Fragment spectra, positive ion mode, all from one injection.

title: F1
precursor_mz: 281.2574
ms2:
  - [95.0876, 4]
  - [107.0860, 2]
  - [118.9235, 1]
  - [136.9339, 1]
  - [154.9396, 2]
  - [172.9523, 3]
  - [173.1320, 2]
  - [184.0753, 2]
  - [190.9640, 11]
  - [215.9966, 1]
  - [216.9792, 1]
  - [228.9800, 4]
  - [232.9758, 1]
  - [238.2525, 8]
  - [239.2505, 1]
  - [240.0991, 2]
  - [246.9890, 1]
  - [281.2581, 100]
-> Neutral losses: HNCO to 238.2525. Fragments with one fitting formula: 107.0860 C8H11+. No confident formula. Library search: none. tR 359 s.

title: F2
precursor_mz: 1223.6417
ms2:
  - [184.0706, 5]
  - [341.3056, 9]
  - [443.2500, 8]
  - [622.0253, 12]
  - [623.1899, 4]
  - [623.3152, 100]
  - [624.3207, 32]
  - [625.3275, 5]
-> The ion is C54H106NaO24P2+. Another ion of the same compound would help confirm this. Much of the strong signal is not assigned to this ion. tR 401 s.

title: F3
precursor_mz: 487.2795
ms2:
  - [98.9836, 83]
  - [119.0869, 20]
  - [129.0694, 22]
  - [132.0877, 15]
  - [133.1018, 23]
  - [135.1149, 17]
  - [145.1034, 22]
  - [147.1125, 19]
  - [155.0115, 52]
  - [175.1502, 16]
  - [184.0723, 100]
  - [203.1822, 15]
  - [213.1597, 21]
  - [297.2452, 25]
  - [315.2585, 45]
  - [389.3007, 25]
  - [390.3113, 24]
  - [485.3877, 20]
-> Fragments with one fitting formula: 133.1018 C10H13+. No confident formula. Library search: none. tR 411 s.

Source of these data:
Source given for the study: animalia
Instrument: maXis
Preparation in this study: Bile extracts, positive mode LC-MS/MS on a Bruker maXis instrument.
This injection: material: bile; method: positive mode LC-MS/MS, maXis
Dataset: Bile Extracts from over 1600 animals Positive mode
